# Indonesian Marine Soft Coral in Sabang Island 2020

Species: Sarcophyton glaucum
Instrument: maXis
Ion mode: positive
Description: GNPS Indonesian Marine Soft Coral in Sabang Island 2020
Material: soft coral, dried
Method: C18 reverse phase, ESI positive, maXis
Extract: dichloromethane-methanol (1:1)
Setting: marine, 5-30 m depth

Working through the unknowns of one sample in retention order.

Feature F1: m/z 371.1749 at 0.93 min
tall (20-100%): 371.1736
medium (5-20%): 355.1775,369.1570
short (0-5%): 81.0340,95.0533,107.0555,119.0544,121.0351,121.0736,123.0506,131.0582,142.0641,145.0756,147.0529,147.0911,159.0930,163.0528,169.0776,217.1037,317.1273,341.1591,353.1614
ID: Fragments with one fitting formula: 145.0756 C9H9N2+, 81.0340 C5H5O+.

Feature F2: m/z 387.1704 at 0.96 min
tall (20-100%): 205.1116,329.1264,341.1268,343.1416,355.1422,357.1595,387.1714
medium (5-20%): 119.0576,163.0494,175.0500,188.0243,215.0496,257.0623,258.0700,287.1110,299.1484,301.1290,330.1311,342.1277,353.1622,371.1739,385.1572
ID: Likely calcium adduct ion: CaC18H30NO4Na+. Confidence 0.61.

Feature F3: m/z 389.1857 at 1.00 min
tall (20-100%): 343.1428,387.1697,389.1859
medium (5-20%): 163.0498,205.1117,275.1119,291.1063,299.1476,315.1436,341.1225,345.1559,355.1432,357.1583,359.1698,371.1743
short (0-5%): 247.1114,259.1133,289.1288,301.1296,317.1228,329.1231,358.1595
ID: Candidate ion formulas, none certain: C16H29N4O5S+ (62% of fragment height). Mass differences fit H2O to 371.1743, CH4O to 357.1583, C2H6O to 343.1428. Fragments with one fitting formula: 163.0498 C8H7N2O2+.

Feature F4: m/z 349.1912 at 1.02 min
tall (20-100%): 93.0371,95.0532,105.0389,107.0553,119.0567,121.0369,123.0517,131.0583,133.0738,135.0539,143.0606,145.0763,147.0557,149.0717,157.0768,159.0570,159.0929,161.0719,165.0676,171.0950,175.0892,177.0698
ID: Fragments with one fitting formula: 145.0763 C9H9N2+, 143.0606 C9H7N2+.

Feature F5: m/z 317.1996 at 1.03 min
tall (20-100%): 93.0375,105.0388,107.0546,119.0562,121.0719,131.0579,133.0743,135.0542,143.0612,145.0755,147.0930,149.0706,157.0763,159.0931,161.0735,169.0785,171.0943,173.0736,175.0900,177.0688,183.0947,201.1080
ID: Fragments with one fitting formula: 157.0763 C10H9N2+, 145.0755 C9H9N2+.

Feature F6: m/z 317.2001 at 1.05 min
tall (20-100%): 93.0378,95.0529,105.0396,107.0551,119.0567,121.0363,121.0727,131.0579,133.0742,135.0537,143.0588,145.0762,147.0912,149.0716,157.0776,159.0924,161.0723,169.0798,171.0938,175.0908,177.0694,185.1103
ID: Fragments with one fitting formula: 145.0762 C9H9N2+.

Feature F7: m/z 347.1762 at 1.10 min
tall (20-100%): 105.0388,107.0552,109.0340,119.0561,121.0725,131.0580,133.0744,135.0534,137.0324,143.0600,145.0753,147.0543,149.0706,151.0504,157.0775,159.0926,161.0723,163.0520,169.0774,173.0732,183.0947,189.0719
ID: Fragments with one fitting formula: 143.0600 C9H7N2+.

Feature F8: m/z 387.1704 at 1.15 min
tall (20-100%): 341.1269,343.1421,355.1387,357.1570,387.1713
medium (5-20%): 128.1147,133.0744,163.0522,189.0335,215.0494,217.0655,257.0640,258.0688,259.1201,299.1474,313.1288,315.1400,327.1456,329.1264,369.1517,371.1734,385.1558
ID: Mass differences fit C2H6O to 341.1269.

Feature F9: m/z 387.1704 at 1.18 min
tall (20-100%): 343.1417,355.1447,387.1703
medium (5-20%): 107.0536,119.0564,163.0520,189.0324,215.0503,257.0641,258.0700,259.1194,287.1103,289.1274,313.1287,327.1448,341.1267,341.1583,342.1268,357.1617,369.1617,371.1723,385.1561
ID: Mass differences fit C2H6O to 341.1267.

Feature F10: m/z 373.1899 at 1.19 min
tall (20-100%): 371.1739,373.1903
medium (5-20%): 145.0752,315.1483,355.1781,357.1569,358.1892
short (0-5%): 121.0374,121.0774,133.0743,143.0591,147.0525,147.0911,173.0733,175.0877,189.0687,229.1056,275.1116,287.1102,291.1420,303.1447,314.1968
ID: Mass differences fit H2O to 355.1781.

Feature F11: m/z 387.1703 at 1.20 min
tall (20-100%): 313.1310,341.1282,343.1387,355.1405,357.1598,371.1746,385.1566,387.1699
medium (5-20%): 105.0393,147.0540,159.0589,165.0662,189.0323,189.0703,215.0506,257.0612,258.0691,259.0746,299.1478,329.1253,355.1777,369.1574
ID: Mass differences fit CH2O to 357.1598, C2H6O to 341.1282.

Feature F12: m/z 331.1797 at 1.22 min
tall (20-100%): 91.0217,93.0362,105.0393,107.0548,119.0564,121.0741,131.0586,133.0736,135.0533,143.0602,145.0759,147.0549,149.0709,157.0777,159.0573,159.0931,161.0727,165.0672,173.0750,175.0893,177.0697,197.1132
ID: Fragments with one fitting formula: 147.0549 C8H7N2O+, 145.0759 C9H9N2+, 143.0602 C9H7N2+.

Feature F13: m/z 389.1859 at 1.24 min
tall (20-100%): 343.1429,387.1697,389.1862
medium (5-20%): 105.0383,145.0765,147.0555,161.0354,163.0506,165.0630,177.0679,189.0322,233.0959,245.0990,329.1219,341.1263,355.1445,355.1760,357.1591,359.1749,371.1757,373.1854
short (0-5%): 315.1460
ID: Mass differences fit H2O to 371.1757, CH2O to 359.1749, CH4O to 357.1591, C2H6O to 343.1429. Fragments with one fitting formula: 145.0765 C9H9N2+.

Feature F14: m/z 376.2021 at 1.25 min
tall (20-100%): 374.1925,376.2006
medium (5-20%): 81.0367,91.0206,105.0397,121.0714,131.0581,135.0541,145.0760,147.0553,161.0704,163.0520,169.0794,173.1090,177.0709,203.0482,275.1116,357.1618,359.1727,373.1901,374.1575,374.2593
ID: Fragments with one fitting formula: 145.0760 C9H9N2+.

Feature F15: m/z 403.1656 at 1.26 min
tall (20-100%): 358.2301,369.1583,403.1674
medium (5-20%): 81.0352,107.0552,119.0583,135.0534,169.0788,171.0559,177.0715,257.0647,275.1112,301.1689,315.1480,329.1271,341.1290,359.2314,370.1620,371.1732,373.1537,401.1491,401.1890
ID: Unassigned.

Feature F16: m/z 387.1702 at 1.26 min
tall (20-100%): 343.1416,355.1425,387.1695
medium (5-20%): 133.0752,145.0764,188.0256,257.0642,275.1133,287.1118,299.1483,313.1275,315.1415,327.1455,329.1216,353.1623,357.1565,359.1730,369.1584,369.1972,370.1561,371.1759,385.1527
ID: Mass differences fit H2O to 369.1584, CH4O to 355.1425. Fragments with one fitting formula: 145.0764 C9H9N2+.

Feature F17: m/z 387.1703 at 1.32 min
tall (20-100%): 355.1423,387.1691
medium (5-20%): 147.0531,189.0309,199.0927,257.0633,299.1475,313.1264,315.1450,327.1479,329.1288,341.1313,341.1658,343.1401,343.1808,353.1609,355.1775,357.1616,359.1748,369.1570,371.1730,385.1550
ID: Mass differences fit CO to 359.1748, CH4O to 355.1423, CO2 to 343.1808, C2H4O2 to 327.1479.

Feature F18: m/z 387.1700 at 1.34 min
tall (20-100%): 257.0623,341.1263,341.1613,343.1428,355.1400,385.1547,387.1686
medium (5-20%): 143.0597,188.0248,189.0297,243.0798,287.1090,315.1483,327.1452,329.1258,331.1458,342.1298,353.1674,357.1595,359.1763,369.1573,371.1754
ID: Mass differences fit CH2O to 357.1595, C2H6O to 341.1263.

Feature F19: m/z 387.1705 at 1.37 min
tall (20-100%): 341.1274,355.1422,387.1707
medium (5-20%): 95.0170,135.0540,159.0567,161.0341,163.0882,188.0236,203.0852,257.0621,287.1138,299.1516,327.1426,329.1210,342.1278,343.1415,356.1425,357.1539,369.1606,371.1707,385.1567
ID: Candidate ion formulas, none certain: C16H27N4O5S+ (46% of fragment height). Mass differences fit C2H6O to 341.1274.

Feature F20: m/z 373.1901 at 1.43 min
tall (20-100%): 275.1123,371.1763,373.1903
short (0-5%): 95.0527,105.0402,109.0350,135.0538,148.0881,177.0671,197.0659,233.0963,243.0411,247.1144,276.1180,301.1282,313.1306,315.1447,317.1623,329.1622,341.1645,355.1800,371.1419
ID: Mass differences fit H2O to 355.1800.

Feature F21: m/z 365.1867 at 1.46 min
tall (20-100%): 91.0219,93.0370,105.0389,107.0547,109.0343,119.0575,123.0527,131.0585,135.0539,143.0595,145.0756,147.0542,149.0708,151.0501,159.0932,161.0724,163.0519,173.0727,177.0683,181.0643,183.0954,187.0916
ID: Tentative composition C22H25N2O3+. This scan alone may not settle the call.

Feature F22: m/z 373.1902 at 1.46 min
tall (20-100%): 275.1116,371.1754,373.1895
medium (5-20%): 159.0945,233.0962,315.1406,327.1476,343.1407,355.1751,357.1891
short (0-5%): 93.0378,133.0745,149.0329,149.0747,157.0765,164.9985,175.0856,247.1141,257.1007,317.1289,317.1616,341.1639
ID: Mass differences fit CH4O to 341.1639, C2H6O to 327.1476. Fragments with one fitting formula: 157.0765 C10H9N2+.
